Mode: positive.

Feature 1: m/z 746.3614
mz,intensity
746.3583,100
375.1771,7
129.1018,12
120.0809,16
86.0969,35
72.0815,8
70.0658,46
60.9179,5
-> By mass alone: 120.0809 C8H10N+, 86.0969 C5H12N+, 72.0815 C4H10N+, 70.0658 C4H8N+. It comes off at 474 s.

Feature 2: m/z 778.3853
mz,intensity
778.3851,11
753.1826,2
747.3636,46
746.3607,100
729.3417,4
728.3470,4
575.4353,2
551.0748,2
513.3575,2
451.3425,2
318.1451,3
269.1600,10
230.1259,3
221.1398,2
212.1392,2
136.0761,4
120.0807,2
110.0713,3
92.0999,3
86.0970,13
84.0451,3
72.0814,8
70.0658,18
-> By mass alone: 86.0970 C5H12N+, 72.0814 C4H10N+, 70.0658 C4H8N+. It comes off at 475 s.

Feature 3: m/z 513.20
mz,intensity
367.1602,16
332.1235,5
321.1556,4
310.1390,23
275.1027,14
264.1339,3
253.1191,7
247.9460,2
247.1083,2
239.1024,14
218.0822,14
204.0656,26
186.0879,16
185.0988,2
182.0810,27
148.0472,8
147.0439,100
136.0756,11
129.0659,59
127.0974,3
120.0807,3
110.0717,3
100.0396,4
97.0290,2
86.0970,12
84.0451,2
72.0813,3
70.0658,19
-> By mass alone: 129.0659 C5H9N2O2+, 86.0970 C5H12N+, 70.0658 C4H8N+. It comes off at 472 s.

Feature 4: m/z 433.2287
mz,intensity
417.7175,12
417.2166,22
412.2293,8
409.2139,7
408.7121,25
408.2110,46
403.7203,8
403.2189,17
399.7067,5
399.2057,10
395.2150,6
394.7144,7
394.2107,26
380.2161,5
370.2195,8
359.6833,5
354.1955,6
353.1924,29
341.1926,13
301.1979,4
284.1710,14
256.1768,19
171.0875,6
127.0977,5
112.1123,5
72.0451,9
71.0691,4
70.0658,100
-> By mass alone: 112.1123 C7H14N+, 72.0451 C3H6NO+, 70.0658 C4H8N+. It comes off at 471 s.

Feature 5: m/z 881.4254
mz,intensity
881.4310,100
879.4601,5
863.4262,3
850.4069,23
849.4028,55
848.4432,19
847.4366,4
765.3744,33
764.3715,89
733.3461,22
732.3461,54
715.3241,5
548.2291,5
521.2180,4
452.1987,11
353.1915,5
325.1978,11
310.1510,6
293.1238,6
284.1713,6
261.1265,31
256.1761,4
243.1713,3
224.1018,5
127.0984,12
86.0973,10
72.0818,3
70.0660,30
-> By mass alone: 127.0984 C5H11N4+. It comes off at 484 s.

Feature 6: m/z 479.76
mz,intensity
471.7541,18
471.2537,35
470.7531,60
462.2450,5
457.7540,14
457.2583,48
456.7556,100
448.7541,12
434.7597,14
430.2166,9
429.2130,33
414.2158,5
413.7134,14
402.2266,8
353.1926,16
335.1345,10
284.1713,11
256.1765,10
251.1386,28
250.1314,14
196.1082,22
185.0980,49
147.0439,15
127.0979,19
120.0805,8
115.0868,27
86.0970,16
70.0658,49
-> By mass alone: 127.0979 C5H11N4+, 115.0868 C5H11N2O+, 86.0970 C5H12N+, 70.0658 C4H8N+. It comes off at 474 s.

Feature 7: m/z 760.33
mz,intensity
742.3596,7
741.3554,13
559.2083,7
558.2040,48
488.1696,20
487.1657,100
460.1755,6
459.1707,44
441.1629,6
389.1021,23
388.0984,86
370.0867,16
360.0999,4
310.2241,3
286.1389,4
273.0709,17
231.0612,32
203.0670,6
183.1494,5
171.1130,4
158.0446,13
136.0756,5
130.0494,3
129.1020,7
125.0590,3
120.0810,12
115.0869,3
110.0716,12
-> By mass alone: 120.0810 C8H10N+, 110.0716 C5H8N3+. It comes off at 483 s.

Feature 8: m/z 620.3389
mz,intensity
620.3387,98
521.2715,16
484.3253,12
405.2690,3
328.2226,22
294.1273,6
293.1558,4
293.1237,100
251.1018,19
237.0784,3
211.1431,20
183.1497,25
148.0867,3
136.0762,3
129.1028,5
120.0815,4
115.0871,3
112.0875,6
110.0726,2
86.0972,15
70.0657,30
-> By mass alone: 112.0875 C5H10N3+, 86.0972 C5H12N+, 70.0657 C4H8N+. It comes off at 484 s.

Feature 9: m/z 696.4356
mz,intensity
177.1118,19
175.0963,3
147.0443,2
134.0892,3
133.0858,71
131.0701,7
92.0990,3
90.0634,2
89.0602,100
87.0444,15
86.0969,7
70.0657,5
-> By mass alone: 133.0858 C6H13O3+, 89.0602 C4H9O2+, 87.0444 C4H7O2+, 86.0969 C5H12N+, 70.0657 C4H8N+. It comes off at 473 s.

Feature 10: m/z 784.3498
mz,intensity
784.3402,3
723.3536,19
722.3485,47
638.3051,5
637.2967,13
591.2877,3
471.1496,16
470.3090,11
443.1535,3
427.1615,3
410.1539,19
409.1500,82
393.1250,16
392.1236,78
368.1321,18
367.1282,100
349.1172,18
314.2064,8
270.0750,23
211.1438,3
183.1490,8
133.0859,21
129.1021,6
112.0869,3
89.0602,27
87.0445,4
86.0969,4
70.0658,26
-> By mass alone: 133.0859 C6H13O3+, 89.0602 C4H9O2+, 70.0658 C4H8N+. It comes off at 482 s.

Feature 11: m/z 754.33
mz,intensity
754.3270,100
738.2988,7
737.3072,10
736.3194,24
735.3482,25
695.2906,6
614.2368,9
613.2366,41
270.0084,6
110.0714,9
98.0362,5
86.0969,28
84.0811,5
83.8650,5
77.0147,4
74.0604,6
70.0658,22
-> By mass alone: 110.0714 C5H8N3+, 86.0969 C5H12N+, 84.0811 C5H10N+, 74.0604 C3H8NO+, 70.0658 C4H8N+. It comes off at 479 s.

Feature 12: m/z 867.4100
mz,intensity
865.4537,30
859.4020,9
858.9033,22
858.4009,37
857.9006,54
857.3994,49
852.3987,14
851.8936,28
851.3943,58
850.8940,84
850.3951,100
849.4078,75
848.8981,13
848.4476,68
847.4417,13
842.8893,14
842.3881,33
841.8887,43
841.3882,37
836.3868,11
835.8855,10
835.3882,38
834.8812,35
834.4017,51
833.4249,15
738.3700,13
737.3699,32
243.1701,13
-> No confident match or formula. It comes off at 481 s.

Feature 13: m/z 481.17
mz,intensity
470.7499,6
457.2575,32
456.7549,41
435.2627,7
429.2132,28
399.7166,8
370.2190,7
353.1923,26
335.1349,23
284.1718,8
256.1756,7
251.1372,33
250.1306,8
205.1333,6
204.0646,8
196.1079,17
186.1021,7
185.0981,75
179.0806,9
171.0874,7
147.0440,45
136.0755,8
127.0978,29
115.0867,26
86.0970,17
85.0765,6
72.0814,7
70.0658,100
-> By mass alone: 127.0978 C5H11N4+, 115.0867 C5H11N2O+, 86.0970 C5H12N+, 85.0765 C4H9N2+, 72.0814 C4H10N+, 70.0658 C4H8N+. It comes off at 473 s.

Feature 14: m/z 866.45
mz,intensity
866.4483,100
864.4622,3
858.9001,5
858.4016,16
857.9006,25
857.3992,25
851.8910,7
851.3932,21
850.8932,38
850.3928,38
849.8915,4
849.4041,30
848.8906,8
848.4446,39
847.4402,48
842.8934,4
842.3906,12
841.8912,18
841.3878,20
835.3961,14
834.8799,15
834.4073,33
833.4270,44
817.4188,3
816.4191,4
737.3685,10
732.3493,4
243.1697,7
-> Unknown. It comes off at 480 s.

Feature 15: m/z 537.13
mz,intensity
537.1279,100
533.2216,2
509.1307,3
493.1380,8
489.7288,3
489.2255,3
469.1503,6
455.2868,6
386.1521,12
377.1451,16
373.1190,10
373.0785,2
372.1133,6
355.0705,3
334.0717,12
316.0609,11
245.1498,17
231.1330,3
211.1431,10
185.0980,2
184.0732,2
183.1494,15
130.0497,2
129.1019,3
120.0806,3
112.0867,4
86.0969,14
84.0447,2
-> By mass alone: 130.0497 C5H8NO3+, 120.0806 C8H10N+, 112.0867 C5H10N3+, 86.0969 C5H12N+, 84.0447 C4H6NO+. It comes off at 475 s.

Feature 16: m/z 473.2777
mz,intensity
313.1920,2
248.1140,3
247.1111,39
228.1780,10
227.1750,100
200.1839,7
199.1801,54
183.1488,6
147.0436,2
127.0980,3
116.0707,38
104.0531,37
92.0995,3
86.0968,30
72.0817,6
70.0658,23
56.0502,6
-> By mass alone: 116.0707 C5H10NO2+, 86.0968 C5H12N+, 70.0658 C4H8N+. It comes off at 476 s.

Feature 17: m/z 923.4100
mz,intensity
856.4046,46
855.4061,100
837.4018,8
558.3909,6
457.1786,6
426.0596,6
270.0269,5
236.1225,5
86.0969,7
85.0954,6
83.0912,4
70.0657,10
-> By mass alone: 86.0969 C5H12N+, 70.0657 C4H8N+. It comes off at 472 s.

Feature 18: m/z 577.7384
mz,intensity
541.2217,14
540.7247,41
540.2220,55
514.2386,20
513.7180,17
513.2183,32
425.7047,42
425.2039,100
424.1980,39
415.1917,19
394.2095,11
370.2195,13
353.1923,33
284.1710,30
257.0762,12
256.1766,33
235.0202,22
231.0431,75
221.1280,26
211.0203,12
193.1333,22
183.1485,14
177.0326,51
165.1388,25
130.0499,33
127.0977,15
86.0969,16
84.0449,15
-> By mass alone: 165.1388 C10H17N2+, 130.0499 C5H8NO3+, 127.0977 C5H11N4+, 86.0969 C5H12N+, 84.0449 C4H6NO+. It comes off at 479 s.

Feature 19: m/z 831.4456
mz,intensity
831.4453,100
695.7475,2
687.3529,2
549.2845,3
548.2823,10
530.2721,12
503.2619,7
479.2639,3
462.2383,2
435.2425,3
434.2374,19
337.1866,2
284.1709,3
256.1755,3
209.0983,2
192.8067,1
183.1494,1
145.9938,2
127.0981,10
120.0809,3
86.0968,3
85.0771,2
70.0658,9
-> By mass alone: 127.0981 C5H11N4+, 120.0809 C8H10N+, 86.0968 C5H12N+, 70.0658 C4H8N+. It comes off at 475 s.

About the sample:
Sample origin: Theonella swinhoei
MS platform: Q Exactive
Preparation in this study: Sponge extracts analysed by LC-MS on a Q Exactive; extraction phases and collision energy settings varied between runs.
Material: sponge tissue
Title: Theonella swinhoei (white chemotype)
